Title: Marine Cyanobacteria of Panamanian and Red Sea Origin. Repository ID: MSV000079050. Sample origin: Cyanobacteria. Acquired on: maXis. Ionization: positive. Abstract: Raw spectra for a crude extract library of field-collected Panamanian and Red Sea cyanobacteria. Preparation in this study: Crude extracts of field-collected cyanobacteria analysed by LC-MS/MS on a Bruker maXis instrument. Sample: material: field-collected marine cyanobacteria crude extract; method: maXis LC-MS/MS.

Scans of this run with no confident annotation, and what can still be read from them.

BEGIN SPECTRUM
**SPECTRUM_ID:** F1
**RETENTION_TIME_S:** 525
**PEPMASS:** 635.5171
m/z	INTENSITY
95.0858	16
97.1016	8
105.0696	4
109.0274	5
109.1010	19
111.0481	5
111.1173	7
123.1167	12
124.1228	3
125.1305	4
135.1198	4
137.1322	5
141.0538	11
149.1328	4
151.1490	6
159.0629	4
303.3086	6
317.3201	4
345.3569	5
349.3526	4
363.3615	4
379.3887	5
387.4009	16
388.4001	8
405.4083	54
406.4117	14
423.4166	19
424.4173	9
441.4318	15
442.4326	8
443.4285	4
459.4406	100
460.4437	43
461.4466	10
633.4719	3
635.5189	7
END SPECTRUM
Fragment formulas: 459.4406 C28H59O4+, 441.4318 C28H57O3+, 423.4166 C28H55O2+, 123.1167 C9H15+, 109.1010 C8H13+, 95.0858 C7H11+. Ion C35H71O9+, likely [M+H]+ of C35H70O9; structure open. Confidence 0.84.

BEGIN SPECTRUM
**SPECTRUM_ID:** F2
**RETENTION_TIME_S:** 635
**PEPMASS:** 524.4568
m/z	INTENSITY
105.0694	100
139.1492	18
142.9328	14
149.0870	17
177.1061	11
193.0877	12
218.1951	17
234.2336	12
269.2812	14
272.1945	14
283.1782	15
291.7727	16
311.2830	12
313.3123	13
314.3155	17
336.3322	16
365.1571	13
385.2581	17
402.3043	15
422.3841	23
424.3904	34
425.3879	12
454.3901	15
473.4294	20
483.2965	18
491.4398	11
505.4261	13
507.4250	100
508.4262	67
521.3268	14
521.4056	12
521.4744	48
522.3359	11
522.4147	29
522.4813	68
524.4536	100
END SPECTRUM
Best ion formula, uncertain: C28H62NO7+. A better scan would help confirm this.

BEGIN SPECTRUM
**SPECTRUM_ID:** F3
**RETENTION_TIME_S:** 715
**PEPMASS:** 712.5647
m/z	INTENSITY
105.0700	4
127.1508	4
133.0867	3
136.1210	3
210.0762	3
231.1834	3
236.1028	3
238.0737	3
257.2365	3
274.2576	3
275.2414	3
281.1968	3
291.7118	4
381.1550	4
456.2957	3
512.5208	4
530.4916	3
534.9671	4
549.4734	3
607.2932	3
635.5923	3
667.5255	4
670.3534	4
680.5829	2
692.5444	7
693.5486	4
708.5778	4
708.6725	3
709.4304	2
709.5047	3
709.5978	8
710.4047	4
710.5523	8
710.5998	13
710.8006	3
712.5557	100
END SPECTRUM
Best ion formula, uncertain: C41H76NO8+. What was isolated is the M+2 isotope of that ion.

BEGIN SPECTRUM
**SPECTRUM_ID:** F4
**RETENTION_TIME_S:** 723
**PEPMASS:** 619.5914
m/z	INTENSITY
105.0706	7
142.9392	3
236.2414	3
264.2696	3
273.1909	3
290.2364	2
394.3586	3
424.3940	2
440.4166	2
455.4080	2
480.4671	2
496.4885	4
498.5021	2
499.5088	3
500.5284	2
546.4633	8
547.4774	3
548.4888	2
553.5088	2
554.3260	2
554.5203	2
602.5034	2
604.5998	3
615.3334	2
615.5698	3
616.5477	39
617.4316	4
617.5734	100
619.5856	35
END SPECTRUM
Reads as inorganic or metal-containing ion. Confidence 0.80.

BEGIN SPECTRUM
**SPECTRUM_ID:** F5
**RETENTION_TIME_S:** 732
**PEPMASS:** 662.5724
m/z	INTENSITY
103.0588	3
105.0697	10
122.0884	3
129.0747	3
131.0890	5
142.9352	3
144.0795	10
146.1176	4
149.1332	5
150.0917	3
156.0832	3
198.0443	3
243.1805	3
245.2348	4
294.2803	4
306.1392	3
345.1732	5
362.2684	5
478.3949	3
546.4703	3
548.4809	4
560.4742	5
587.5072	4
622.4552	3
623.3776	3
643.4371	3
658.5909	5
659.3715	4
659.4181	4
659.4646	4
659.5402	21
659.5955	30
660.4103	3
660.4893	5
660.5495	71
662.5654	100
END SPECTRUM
Fragment formulas: 560.4742 C35H62NO4+, 149.1332 C11H17+, 105.0697 C8H9+. Best ion formula, uncertain: C41H76NO5+.

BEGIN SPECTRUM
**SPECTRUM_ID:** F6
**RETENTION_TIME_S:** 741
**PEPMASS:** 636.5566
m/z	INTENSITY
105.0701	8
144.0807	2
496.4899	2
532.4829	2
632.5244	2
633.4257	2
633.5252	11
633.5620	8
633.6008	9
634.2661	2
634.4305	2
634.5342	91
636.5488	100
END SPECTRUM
Reads as inorganic or metal-containing ion. Confidence 0.80.

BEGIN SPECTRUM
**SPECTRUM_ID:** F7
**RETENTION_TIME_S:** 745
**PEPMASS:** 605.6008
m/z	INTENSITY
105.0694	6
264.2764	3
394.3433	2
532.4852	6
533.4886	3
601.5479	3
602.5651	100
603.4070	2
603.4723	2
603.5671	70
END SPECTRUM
Reads as inorganic or metal-containing ion. Confidence 0.80.

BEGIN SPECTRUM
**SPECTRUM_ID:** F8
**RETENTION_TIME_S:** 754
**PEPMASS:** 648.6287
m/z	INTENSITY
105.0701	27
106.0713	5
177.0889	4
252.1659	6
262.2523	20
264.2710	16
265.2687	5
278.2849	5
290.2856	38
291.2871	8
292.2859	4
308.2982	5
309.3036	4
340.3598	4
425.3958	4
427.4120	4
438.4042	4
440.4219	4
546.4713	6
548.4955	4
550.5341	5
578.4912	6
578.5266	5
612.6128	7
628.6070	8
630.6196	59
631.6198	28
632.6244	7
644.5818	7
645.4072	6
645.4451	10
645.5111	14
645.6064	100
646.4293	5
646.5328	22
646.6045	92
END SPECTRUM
Losses from the precursor: H2O to 630.6196. Assigned ions: 630.6196 C42H80NO2+, 612.6128 C42H78NO+, 290.2856 C20H36N+, 264.2710 C18H34N+, 262.2523 C18H32N+, 105.0701 C8H9+. Best ion formula, uncertain: C42H82NO3+.

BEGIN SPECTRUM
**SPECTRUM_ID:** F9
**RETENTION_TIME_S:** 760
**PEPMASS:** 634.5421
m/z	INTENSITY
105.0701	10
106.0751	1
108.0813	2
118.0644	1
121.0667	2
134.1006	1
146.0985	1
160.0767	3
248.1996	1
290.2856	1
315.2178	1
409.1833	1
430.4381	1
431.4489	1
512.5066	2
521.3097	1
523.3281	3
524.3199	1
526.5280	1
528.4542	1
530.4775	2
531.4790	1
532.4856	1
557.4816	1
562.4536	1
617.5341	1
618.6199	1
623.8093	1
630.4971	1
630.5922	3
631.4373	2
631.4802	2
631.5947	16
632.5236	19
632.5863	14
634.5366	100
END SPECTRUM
Reads as inorganic or metal-containing ion. Confidence 0.80.

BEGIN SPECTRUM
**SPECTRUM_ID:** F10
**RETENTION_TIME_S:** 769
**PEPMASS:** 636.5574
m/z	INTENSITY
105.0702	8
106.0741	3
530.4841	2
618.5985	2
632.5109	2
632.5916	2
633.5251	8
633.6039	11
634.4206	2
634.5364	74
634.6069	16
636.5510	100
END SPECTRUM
Reads as inorganic or metal-containing ion. Confidence 0.80.

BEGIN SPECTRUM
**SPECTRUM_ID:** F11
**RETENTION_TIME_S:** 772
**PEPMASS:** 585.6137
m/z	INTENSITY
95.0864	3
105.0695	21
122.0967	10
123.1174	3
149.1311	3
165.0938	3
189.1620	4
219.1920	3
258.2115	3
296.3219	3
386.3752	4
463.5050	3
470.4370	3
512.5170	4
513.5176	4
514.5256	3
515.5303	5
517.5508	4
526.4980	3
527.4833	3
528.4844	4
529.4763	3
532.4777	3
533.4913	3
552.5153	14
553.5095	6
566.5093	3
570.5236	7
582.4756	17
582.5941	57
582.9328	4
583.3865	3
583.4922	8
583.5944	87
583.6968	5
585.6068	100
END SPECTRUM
Reads as inorganic or metal-containing ion. Confidence 0.80.

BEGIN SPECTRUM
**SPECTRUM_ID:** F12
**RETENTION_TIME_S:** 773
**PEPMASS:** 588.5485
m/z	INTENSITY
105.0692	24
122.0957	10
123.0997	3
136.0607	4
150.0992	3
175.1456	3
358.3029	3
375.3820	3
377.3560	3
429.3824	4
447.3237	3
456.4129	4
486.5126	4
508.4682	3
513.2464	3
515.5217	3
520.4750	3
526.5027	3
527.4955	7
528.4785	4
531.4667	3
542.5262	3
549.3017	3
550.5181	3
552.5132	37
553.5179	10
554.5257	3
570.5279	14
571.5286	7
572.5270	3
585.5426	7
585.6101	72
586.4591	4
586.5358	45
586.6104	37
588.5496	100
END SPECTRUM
Reads as inorganic or metal-containing ion. Confidence 0.80.

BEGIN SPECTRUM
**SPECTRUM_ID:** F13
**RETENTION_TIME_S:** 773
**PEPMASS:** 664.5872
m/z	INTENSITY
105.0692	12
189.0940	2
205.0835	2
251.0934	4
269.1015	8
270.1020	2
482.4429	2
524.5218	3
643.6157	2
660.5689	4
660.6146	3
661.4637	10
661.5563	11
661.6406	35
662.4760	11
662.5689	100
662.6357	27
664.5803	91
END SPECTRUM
Reads as inorganic or metal-containing ion. Confidence 0.80.

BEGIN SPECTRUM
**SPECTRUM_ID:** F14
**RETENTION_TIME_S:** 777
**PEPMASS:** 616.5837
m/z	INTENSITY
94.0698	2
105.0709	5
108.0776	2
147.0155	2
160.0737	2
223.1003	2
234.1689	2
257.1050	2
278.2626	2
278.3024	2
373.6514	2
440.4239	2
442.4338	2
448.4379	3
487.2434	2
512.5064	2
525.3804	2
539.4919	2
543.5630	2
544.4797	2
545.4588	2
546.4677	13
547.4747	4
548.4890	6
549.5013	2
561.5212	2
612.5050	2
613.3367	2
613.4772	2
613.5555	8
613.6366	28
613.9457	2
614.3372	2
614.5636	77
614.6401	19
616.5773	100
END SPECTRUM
Reads as inorganic or metal-containing ion. Confidence 0.80.

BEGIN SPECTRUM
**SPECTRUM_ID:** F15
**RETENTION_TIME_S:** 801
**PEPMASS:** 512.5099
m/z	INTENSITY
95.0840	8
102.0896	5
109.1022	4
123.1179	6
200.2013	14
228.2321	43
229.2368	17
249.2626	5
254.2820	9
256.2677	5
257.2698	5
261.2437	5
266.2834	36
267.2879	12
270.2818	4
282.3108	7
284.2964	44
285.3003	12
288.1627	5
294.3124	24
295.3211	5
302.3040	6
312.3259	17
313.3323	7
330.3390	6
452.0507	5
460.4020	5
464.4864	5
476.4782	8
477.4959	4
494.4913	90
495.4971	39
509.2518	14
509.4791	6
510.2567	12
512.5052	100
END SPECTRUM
Fragment formulas: 494.4913 C32H64NO2+, 284.2964 C18H38NO+, 228.2321 C14H30NO+. A weak lead: Cer 32:0;O2, C32H65NO3, [M+H]+. Confidence 0.61.

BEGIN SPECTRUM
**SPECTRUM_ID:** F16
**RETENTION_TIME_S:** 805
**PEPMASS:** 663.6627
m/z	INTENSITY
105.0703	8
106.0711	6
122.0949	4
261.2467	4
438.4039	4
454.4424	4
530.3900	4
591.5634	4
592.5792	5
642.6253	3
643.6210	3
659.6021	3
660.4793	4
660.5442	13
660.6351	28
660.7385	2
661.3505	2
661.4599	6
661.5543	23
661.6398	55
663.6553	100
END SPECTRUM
Reads as inorganic or metal-containing ion. Confidence 0.80.
